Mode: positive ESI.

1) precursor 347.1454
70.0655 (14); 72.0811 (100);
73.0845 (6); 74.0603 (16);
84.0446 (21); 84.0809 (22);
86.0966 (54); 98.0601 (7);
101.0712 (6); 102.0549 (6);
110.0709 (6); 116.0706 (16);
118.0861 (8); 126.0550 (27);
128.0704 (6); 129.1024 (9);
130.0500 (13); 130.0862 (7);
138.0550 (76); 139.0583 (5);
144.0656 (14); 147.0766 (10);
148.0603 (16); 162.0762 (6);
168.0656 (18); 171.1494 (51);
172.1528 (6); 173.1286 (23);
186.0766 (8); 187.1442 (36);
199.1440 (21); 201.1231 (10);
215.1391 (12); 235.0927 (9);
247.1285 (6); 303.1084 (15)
C14H23N2O8+; most likely C14H22N2O8 as [M+H]+. No structure assigned. Confidence 0.82. Observed at 0.5 min.
Peaks:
303.1084 = C13H19O8+ (loss of CH4N2)
247.1285 = C10H19N2O5+
235.0927 = C8H15N2O6+
215.1391 = C10H19N2O3+
201.1231 = C9H17N2O3+
199.1440 = C10H19N2O2+
187.1442 = C9H19N2O2+
186.0766 = C8H12NO4+
173.1286 = C8H17N2O2+
171.1494 = C9H19N2O+
168.0656 = C8H10NO3+
162.0762 = C6H12NO4+
148.0603 = C5H10NO4+
147.0766 = C5H11N2O3+
144.0656 = C6H10NO3+
138.0550 = C7H8NO2+
130.0862 = C6H12NO2+
130.0500 = C5H8NO3+
129.1024 = C6H13N2O+
128.0704 = C6H10NO2+
126.0550 = C6H8NO2+
118.0861 = C5H12NO2+
116.0706 = C5H10NO2+
102.0549 = C4H8NO2+
101.0712 = C4H9N2O+
98.0601 = C5H8NO+
86.0966 = C5H12N+
84.0809 = C5H10N+
84.0446 = C4H6NO+
74.0603 = C3H8NO+
72.0811 = C4H10N+
70.0655 = C4H8N+

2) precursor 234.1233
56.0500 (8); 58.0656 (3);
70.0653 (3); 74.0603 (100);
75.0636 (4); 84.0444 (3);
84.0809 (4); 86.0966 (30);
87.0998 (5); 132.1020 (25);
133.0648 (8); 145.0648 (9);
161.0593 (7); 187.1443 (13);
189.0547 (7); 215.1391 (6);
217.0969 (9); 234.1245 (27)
Ion formula C12H16N3O2+; adduct and structure open. This scan alone may not settle the call. Confidence 0.96. Observed at 0.7 min.
Peaks:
234.1245 = C12H16N3O2+ precursor
217.0969 = C12H13N2O2+ (loss of NH3)
161.0593 = C10H9O2+ (loss of C2H7N3)
145.0648 = C10H9O+ (loss of C2H7N3O)
133.0648 = C9H9O+
86.0966 = C5H12N+
84.0809 = C5H10N+
74.0603 = C3H8NO+
56.0500 = C3H6N+

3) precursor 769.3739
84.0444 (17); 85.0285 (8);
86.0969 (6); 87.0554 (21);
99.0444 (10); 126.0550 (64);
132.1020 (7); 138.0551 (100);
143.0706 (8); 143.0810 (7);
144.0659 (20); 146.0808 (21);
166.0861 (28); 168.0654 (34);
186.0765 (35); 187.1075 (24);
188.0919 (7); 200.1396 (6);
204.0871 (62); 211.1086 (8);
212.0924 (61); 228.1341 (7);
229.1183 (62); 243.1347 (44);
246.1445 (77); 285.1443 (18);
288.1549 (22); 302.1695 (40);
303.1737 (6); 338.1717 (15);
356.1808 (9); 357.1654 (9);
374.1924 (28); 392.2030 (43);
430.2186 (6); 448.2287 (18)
Low-mass fragments fit 146.0808 C6H12NO3+, 144.0659 C6H10NO3+, 143.0810 C6H11N2O2+, 143.0706 C7H11O3+, 99.0444 C5H7O2+, 87.0554 C3H7N2O+, 86.0969 C5H12N+, 85.0285 C4H5O2+, 84.0444 C4H6NO+. Possible markers: 84.0444 (glutamate or glutamine fragment). Observed at 1.5 min.

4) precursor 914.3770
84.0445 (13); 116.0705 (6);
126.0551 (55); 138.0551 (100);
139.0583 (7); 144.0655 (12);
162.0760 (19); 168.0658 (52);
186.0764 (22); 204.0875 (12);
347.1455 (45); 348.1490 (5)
Low-mass fragments fit 168.0658 C8H10NO3+, 144.0655 C6H10NO3+, 126.0551 C6H8NO2+, 116.0705 C5H10NO2+, 84.0445 C4H6NO+. Observed at 1.5 min.

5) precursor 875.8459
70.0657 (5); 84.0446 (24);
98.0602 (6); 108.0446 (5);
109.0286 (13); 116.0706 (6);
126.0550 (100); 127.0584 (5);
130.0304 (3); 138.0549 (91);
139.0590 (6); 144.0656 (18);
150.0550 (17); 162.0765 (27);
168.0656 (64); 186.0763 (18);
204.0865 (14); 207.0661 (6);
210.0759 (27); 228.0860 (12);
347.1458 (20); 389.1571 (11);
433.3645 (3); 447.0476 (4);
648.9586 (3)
Low-mass fragments fit 144.0656 C6H10NO3+, 116.0706 C5H10NO2+, 109.0286 C6H5O2+, 98.0602 C5H8NO+, 84.0446 C4H6NO+, 70.0657 C4H8N+. Possible markers: 84.0446 (glutamate or glutamine fragment). Observed at 2.0 min.

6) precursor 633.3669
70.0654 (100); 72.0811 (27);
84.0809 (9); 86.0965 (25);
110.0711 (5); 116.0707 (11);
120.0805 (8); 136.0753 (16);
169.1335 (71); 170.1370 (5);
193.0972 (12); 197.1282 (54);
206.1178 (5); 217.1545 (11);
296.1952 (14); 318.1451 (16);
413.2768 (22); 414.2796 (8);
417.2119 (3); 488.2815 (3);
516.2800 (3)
Low-mass fragments fit 120.0805 C8H10N+, 116.0707 C5H10NO2+, 86.0965 C5H12N+, 84.0809 C5H10N+, 72.0811 C4H10N+, 70.0654 C4H8N+. Possible markers: 86.0965 (leucine or isoleucine immonium), 70.0654 (proline immonium). Observed at 2.6 min.

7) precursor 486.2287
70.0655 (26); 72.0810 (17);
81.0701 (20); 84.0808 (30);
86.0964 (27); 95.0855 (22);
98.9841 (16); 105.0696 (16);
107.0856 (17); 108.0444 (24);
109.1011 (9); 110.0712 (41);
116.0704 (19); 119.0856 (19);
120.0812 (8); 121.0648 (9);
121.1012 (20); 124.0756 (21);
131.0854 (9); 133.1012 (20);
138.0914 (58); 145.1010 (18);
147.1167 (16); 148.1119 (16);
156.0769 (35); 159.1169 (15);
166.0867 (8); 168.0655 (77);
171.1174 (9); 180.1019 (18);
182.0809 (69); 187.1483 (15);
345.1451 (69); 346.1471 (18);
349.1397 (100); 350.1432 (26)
Low-mass fragments fit 171.1174 C13H15+, 159.1169 C12H15+, 148.1119 C10H14N+, 147.1167 C11H15+, 145.1010 C11H13+, 131.0854 C10H11+, 120.0812 C8H10N+, 119.0856 C9H11+, 116.0704 C5H10NO2+, 110.0712 C5H8N3+, 109.1011 C8H13+, 107.0856 C8H11+, 105.0696 C8H9+, 95.0855 C7H11+, 86.0964 C5H12N+, 84.0808 C5H10N+, 81.0701 C6H9+, 72.0810 C4H10N+, 70.0655 C4H8N+. Possible markers: 110.0712 (histidine immonium), 86.0964 (leucine or isoleucine immonium), 84.0808 (lysine or pipecolate immonium). Observed at 3.1 min.

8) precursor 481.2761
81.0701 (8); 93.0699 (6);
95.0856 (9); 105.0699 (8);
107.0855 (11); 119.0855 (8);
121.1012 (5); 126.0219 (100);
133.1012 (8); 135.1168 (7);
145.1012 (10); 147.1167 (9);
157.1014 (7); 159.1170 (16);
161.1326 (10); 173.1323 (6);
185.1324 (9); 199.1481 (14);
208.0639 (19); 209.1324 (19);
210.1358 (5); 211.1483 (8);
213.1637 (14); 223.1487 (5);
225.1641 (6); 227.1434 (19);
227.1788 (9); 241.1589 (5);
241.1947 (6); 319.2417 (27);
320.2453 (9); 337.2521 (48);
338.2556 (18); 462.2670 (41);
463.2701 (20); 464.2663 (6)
Low-mass fragments fit 173.1323 C13H17+, 161.1326 C12H17+, 159.1170 C12H15+, 157.1014 C12H13+, 147.1167 C11H15+, 145.1012 C11H13+, 135.1168 C10H15+, 119.0855 C9H11+, 107.0855 C8H11+, 105.0699 C8H9+, 95.0856 C7H11+, 93.0699 C7H9+, 81.0701 C6H9+. Observed at 3.2 min.

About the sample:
Species: Mus musculus
Acquired on: Q Exactive
Study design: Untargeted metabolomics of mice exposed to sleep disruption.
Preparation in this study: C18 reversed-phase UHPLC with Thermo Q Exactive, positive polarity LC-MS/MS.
Treatment: sleep disruption (group not specified)
Method: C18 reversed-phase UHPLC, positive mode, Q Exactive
Strain: C57BL/6N
Study: ONR MouseStudy
Repository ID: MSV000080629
